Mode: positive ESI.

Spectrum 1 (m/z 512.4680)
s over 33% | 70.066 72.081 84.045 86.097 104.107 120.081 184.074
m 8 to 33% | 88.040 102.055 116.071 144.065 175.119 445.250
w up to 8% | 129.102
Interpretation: By mass alone: 116.071 C5H10NO2+, 104.107 C5H14NO+, 102.055 C4H8NO2+, 88.040 C3H6NO2+, 86.097 C5H12N+, 84.045 C4H6NO+, 72.081 C4H10N+, 70.066 C4H8N+. Observed at 198 s.

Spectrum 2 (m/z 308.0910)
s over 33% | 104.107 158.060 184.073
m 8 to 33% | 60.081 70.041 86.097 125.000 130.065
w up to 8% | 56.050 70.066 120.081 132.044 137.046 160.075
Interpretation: By mass alone: 130.065 C9H8N+, 104.107 C5H14NO+, 86.097 C5H12N+, 70.066 C4H8N+, 60.081 C3H10N+. Observed at 199 s.

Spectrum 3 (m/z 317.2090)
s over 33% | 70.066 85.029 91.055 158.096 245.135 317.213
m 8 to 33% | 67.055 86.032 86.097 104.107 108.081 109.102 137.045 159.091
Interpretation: By mass alone: 109.102 C8H13+, 108.081 C7H10N+, 104.107 C5H14NO+, 91.055 C7H7+, 86.097 C5H12N+, 85.029 C4H5O2+, 70.066 C4H8N+, 67.055 C5H7+. Observed at 199 s.

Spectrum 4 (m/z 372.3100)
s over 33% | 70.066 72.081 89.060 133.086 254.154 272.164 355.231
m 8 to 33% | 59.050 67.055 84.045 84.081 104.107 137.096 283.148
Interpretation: By mass alone: 104.107 C5H14NO+, 89.060 C4H9O2+, 84.081 C5H10N+, 84.045 C4H6NO+, 72.081 C4H10N+, 70.066 C4H8N+, 67.055 C5H7+, 59.050 C3H7O+. Observed at 199 s.

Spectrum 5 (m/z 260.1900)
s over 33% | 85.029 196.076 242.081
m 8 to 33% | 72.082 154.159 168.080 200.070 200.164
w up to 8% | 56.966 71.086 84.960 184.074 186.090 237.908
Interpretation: By mass alone: 154.159 C10H20N+, 72.082 C4H10N+, 71.086 C5H11+. Observed at 200 s.

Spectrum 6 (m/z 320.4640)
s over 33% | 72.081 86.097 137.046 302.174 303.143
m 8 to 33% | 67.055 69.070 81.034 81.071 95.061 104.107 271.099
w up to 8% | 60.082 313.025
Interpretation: By mass alone: 104.107 C5H14NO+, 95.061 C5H7N2+, 86.097 C5H12N+, 81.071 C6H9+, 72.081 C4H10N+, 69.070 C5H9+, 67.055 C5H7+, 60.082 C3H10N+. Observed at 200 s.

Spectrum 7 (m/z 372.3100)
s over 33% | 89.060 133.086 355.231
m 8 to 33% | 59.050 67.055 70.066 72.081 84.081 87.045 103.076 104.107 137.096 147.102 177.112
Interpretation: Tentative composition C21H42NO4+. Estimated probability 0.59. Observed at 201 s.
Assigned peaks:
  59.050: C3H7O+
  67.055: C5H7+
  70.066: C4H8N+
  72.081: C4H10N+
  84.081: C5H10N+
  87.045: C4H7O2+
  103.076: C5H11O2+
  104.107: C5H14NO+
  137.096: C9H13O+
  147.102: C7H15O3+

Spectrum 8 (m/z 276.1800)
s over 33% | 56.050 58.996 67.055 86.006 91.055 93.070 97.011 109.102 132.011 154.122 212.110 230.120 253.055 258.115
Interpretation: The ion is C13H26NO5+. A better scan would help confirm this. Observed at 201 s.

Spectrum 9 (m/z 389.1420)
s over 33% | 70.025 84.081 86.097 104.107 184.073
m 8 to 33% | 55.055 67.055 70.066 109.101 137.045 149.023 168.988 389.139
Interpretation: By mass alone: 104.107 C5H14NO+, 86.097 C5H12N+, 84.081 C5H10N+, 70.066 C4H8N+, 67.055 C5H7+, 55.055 C4H7+. Observed at 201 s.

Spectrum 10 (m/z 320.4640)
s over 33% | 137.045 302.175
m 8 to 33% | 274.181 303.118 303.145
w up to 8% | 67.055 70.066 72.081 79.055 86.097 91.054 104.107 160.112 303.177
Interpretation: By mass alone: 86.097 C5H12N+, 79.055 C6H7+, 72.081 C4H10N+. Observed at 201 s.

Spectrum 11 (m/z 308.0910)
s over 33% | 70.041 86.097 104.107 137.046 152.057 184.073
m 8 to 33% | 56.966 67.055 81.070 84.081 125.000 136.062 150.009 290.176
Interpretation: By mass alone: 104.107 C5H14NO+, 86.097 C5H12N+, 84.081 C5H10N+, 81.070 C6H9+, 67.055 C5H7+. Observed at 202 s.

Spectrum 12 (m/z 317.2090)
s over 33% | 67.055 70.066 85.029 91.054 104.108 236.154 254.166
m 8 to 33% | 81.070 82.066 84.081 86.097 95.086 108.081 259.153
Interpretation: By mass alone: 104.108 C5H14NO+, 95.086 C7H11+, 91.054 C7H7+, 86.097 C5H12N+, 85.029 C4H5O2+, 84.081 C5H10N+, 82.066 C5H8N+, 81.070 C6H9+, 70.066 C4H8N+, 67.055 C5H7+. Observed at 202 s.

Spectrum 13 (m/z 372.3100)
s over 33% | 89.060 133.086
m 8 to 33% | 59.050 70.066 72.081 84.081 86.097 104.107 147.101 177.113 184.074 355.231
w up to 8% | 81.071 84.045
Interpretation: Tentative composition C21H42NO4+. Estimated probability 0.60. Observed at 202 s.
Assigned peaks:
  59.050: C3H7O+
  70.066: C4H8N+
  72.081: C4H10N+
  81.071: C6H9+
  84.045: C4H6NO+
  84.081: C5H10N+
  86.097: C5H12N+
  104.107: C5H14NO+
  147.101: C7H15O3+

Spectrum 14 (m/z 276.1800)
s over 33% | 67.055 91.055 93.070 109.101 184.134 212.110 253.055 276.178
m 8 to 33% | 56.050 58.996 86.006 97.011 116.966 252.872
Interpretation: Likely formula C13H25NO5 ([M+H]+, ion C13H26NO5+). A better scan would help confirm this. Estimated probability 0.90. Observed at 203 s.
Assigned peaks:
  56.050: C3H6N+
  67.055: C5H7+
  91.055: C7H7+
  93.070: C7H9+
  109.101: C8H13+
  184.134: C10H18NO2+ (C3H8O3 lost)
  276.178: C13H26NO5+ (precursor)

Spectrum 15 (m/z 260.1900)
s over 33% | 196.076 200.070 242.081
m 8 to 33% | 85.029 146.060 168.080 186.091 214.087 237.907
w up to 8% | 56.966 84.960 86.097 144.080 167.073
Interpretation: By mass alone: 86.097 C5H12N+. Observed at 203 s.

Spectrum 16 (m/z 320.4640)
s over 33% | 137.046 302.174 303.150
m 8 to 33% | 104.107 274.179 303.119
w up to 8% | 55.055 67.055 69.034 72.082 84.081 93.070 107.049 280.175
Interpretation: By mass alone: 104.107 C5H14NO+, 93.070 C7H9+, 84.081 C5H10N+, 72.082 C4H10N+, 67.055 C5H7+, 55.055 C4H7+. Observed at 203 s.

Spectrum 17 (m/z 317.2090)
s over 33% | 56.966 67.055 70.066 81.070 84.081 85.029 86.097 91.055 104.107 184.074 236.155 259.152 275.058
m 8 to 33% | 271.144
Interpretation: By mass alone: 104.107 C5H14NO+, 91.055 C7H7+, 86.097 C5H12N+, 85.029 C4H5O2+, 84.081 C5H10N+, 81.070 C6H9+, 70.066 C4H8N+, 67.055 C5H7+. Observed at 204 s.

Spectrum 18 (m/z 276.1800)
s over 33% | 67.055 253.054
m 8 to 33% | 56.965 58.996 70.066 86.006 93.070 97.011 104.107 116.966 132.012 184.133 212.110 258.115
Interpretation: The ion is C13H26NO5+. A better scan would help confirm this. Observed at 204 s.

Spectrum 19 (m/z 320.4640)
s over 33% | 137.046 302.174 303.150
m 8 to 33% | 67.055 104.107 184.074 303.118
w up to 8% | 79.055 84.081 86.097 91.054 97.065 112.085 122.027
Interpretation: By mass alone: 104.107 C5H14NO+, 91.054 C7H7+, 86.097 C5H12N+, 84.081 C5H10N+, 79.055 C6H7+, 67.055 C5H7+. Observed at 204 s.

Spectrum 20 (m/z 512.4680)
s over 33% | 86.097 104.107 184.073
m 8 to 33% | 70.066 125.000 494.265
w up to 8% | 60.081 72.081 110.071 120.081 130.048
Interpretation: By mass alone: 104.107 C5H14NO+, 86.097 C5H12N+, 72.081 C4H10N+, 70.066 C4H8N+, 60.081 C3H10N+. Observed at 205 s.

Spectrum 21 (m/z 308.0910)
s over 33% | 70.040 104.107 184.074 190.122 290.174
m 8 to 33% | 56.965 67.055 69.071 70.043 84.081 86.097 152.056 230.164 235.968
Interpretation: By mass alone: 104.107 C5H14NO+, 86.097 C5H12N+, 84.081 C5H10N+, 69.071 C5H9+, 67.055 C5H7+. Ranked ion formulas (unconfirmed): C10H18N3O6S+ 0.10. Observed at 205 s.

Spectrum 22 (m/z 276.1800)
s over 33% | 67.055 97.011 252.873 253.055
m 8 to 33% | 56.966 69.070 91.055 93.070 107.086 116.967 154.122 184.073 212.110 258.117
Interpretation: The ion is C13H26NO5+. A better scan would help confirm this. Observed at 206 s.

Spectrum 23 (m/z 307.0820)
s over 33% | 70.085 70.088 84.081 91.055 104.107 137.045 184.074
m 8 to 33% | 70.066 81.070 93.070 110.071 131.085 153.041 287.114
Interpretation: By mass alone: 104.107 C5H14NO+, 93.070 C7H9+, 91.055 C7H7+, 84.081 C5H10N+, 81.070 C6H9+, 70.066 C4H8N+. Observed at 207 s.

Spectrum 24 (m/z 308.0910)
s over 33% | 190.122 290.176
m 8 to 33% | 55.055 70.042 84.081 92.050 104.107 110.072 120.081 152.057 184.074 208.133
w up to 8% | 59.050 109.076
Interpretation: Tentative composition C17H11N5Na+. A better scan would help confirm this. Observed at 207 s.

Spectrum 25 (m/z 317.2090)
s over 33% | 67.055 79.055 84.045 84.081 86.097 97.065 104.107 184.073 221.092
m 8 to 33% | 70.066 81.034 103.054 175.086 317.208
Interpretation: By mass alone: 104.107 C5H14NO+, 103.054 C8H7+, 86.097 C5H12N+, 84.081 C5H10N+, 84.045 C4H6NO+, 79.055 C6H7+, 70.066 C4H8N+, 67.055 C5H7+. Observed at 207 s.

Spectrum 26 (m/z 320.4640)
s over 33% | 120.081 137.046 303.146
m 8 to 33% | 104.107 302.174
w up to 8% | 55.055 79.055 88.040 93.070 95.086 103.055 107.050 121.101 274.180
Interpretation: By mass alone: 120.081 C8H10N+, 104.107 C5H14NO+, 95.086 C7H11+, 93.070 C7H9+, 79.055 C6H7+, 55.055 C4H7+. Observed at 208 s.

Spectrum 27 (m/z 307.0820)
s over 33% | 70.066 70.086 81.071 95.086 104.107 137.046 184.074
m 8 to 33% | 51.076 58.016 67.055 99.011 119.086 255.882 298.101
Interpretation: By mass alone: 119.086 C9H11+, 104.107 C5H14NO+, 95.086 C7H11+, 81.071 C6H9+, 70.066 C4H8N+, 67.055 C5H7+. Observed at 208 s.

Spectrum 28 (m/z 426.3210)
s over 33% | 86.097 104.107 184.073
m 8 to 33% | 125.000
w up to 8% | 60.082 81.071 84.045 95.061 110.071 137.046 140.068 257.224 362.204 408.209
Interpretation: By mass alone: 104.107 C5H14NO+, 95.061 C5H7N2+, 86.097 C5H12N+, 81.071 C6H9+, 60.082 C3H10N+. Observed at 208 s.

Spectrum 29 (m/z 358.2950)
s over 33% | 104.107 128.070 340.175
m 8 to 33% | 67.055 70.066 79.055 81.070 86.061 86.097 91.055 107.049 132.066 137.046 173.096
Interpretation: Tentative composition C20H40NO4+. A better scan would help confirm this. Estimated probability 0.78. Observed at 209 s.
Assigned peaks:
  67.055: C5H7+
  70.066: C4H8N+
  79.055: C6H7+
  81.070: C6H9+
  86.061: C4H8NO+
  86.097: C5H12N+
  91.055: C7H7+
  104.107: C5H14NO+
  107.049: C7H7O+
  128.070: C6H10NO2+
  132.066: C5H10NO3+
  173.096: C12H13O+

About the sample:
Sample origin: Papio
MS platform: Q Exactive
Preparation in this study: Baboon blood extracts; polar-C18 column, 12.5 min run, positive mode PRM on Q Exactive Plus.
Material: blood
Method: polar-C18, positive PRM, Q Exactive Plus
Project: Massive UTEP BB Pos PRM 04192019
MassIVE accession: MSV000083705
